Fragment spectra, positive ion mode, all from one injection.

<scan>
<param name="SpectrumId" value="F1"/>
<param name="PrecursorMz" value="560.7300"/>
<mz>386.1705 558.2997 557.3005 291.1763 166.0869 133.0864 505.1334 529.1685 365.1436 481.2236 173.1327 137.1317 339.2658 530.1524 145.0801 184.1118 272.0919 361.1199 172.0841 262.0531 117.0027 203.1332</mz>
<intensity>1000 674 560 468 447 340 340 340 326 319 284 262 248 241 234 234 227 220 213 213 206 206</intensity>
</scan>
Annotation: Fragments with one fitting formula: 173.1327 C13H17+, 166.0869 C9H12NO2+, 133.0864 C6H13O3+. Possible markers: 133.0864 (polyethylene glycol unit). Retention time: 292 s.

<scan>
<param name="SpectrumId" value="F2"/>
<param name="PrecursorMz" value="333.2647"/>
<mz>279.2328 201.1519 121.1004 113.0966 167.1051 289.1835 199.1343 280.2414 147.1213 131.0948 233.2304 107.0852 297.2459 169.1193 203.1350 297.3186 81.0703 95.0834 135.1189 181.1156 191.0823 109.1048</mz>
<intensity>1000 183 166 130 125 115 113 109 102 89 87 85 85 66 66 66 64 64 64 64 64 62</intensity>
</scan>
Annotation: Ion formula probably C18H37O5+. This scan alone may not settle the call. Confidence 0.82. Retention time: 293 s.
Ranked candidates for C18H36O5 [M+H]+: Isophloionolic acid, O=C(O)CCCCCCCC(O)C(O)CCCCCCCCO: 0.07 | 9,10,12-trihydroxyoctadecanoic acid, CCCCCCC(O)CC(O)C(O)CCCCCCCC(=O)O: 0.03 | 9,10,13-trihydroxystearic acid, CCCCCC(O)CCC(O)C(O)CCCCCCCC(=O)O: 0.03 | none of these: 0.87

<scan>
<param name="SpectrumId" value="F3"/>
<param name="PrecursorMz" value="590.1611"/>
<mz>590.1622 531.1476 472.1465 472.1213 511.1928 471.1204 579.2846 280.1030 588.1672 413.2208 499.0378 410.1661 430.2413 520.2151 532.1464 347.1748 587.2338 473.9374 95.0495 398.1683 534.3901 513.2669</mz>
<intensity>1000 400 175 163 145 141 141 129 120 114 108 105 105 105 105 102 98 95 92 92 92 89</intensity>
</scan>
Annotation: Fragments with one fitting formula: 95.0495 C6H7O+. Retention time: 298 s.

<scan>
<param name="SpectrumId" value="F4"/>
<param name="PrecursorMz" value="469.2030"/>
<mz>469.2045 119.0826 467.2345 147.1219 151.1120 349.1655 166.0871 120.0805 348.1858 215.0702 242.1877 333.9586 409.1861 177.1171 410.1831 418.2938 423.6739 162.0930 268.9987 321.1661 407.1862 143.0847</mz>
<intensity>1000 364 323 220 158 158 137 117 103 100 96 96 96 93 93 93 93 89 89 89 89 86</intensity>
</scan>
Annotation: Fragments with one fitting formula: 151.1120 C10H15O+, 143.0847 C11H11+, 120.0805 C8H10N+. Possible markers: 120.0805 (phenylalanine immonium). Retention time: 298 s.

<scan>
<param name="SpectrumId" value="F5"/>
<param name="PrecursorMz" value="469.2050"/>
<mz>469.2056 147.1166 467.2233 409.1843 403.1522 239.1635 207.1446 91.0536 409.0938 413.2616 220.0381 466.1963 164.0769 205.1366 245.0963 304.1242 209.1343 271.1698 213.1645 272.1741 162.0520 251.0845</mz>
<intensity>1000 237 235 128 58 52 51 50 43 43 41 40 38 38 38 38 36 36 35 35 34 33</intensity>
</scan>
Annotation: Ion formula probably C21H34NaO10+. This scan alone may not settle the call. Retention time: 300 s.

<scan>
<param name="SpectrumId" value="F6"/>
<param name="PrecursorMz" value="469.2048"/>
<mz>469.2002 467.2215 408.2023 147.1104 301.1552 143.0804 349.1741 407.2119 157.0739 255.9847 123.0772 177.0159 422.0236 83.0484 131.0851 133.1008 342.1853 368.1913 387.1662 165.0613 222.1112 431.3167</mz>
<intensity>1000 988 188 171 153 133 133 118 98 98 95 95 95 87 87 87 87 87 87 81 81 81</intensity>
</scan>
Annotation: Ion formula probably C21H34NaO10+. This scan alone may not settle the call. Retention time: 301 s.

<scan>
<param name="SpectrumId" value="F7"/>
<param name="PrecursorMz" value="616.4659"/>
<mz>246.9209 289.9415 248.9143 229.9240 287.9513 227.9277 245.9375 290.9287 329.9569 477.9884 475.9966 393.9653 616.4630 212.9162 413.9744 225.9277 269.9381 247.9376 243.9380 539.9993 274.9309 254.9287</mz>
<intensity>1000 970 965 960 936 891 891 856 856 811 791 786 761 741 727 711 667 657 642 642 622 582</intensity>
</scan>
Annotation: Ion formula probably C30H66NO11+. This scan alone may not settle the call. Some main peaks are unassigned, so the spectrum may be mixed. Retention time: 304 s.

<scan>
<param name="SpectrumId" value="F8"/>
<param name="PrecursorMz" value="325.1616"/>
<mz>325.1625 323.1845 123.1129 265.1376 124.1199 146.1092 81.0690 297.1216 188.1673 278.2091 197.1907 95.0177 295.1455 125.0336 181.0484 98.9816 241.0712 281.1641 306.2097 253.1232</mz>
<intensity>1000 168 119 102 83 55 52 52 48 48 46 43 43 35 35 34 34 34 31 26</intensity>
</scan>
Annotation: Ion formula probably C15H26NaO6+. This scan alone may not settle the call. Retention time: 306 s.

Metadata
Sample origin: Homo sapiens
Mass spectrometer: maXis impact HD
Preparation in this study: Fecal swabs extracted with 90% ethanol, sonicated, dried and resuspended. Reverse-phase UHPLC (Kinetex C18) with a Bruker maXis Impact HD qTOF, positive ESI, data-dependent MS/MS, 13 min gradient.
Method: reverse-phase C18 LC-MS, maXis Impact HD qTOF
Material: stool (fecal swab)
Extract: 90% ethanol-water
Project: American Gut Phase 1 - Metabolomics
